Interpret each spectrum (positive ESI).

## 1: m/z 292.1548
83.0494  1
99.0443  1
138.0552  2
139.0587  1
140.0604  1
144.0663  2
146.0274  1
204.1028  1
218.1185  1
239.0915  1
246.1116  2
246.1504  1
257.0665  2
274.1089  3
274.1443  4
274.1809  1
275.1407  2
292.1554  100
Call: By mass alone: 144.0663 C6H10NO3+, 138.0552 C7H8NO2+, 99.0443 C5H7O2+, 83.0494 C5H7O+. tR 2.5 min.

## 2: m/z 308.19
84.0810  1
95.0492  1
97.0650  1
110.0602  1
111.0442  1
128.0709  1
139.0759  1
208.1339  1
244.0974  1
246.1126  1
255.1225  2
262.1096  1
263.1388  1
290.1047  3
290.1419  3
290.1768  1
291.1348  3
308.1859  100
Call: By mass alone: 97.0650 C6H9O+, 95.0492 C6H7O+, 84.0810 C5H10N+. tR 2.6 min.

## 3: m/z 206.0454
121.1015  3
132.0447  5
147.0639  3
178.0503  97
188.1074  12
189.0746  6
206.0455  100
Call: Not annotated. tR 2.6 min.

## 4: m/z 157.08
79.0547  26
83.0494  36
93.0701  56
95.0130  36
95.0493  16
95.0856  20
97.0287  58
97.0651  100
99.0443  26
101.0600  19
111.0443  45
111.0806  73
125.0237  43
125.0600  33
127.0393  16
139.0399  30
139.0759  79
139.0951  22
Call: By mass alone: 95.0856 C7H11+, 93.0701 C7H9+, 79.0547 C6H7+. tR 2.6 min.

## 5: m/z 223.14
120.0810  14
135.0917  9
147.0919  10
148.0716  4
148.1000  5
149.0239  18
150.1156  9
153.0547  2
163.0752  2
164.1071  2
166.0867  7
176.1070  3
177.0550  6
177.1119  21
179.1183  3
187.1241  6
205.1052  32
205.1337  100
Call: Unknown. tR 2.5 min.

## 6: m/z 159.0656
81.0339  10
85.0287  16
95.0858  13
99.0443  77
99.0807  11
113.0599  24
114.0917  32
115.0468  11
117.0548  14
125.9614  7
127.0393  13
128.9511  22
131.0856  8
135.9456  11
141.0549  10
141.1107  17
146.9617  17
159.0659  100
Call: By mass alone: 141.0549 C7H9O3+, 127.0393 C6H7O3+, 117.0548 C5H9O3+, 113.0599 C6H9O2+, 99.0807 C6H11O+, 99.0443 C5H7O2+, 85.0287 C4H5O2+, 81.0339 C5H5O+. tR 2.6 min.

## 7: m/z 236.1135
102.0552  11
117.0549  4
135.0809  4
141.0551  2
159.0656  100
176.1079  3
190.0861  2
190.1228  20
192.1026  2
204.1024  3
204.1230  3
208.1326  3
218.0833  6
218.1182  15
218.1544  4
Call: By mass alone: 159.0656 C7H11O4+, 102.0552 C4H8NO2+. tR 2.7 min.

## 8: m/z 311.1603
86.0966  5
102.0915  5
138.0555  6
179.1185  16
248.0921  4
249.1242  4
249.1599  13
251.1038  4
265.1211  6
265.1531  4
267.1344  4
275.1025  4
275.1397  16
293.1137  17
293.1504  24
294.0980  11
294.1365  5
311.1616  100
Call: By mass alone: 138.0555 C7H8NO2+, 102.0915 C5H12NO+, 86.0966 C5H12N+. tR 2.6 min.

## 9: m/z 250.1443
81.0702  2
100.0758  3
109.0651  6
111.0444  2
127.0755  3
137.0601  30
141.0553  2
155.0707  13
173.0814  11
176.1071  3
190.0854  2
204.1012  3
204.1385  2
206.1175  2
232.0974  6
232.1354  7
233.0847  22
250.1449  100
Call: By mass alone: 155.0707 C8H11O3+, 141.0553 C7H9O3+, 137.0601 C8H9O2+, 127.0755 C7H11O2+, 111.0444 C6H7O2+, 109.0651 C7H9O+, 100.0758 C5H10NO+, 81.0702 C6H9+. tR 2.7 min.

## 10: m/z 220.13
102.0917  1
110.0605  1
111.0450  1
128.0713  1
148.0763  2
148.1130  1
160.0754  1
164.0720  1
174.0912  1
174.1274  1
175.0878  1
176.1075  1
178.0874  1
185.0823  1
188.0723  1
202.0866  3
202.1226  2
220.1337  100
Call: By mass alone: 128.0713 C6H10NO2+, 110.0605 C6H8NO+, 102.0917 C5H12NO+. tR 2.5 min.

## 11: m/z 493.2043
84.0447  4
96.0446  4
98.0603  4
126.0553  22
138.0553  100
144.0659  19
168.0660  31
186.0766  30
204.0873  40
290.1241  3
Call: By mass alone: 168.0660 C8H10NO3+, 144.0659 C6H10NO3+, 138.0553 C7H8NO2+, 126.0553 C6H8NO2+. tR 2.5 min.

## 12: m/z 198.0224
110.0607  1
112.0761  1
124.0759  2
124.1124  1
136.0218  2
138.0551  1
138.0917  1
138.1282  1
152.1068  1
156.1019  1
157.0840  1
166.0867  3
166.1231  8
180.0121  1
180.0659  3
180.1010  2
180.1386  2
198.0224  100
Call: By mass alone: 138.0551 C7H8NO2+, 110.0607 C6H8NO+. tR 2.5 min.

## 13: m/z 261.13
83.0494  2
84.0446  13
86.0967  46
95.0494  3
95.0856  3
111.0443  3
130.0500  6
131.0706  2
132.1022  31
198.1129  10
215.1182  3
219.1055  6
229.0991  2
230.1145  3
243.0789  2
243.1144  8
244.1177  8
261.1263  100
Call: By mass alone: 95.0856 C7H11+, 95.0494 C6H7O+, 83.0494 C5H7O+. tR 2.5 min.

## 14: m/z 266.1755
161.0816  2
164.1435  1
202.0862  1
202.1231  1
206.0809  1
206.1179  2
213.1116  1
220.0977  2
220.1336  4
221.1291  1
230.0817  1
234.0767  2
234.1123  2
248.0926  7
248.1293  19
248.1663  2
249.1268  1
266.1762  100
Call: By mass alone: 164.1435 C11H18N+. tR 2.7 min.

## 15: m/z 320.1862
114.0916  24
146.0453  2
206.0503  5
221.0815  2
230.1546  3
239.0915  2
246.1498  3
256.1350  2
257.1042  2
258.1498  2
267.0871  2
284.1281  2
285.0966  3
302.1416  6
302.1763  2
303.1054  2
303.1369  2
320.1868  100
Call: By mass alone: 146.0453 C5H8NO4+, 114.0916 C6H12NO+. tR 2.6 min.

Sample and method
Source given for the study: environmental samples
MS platform: Q Exactive
This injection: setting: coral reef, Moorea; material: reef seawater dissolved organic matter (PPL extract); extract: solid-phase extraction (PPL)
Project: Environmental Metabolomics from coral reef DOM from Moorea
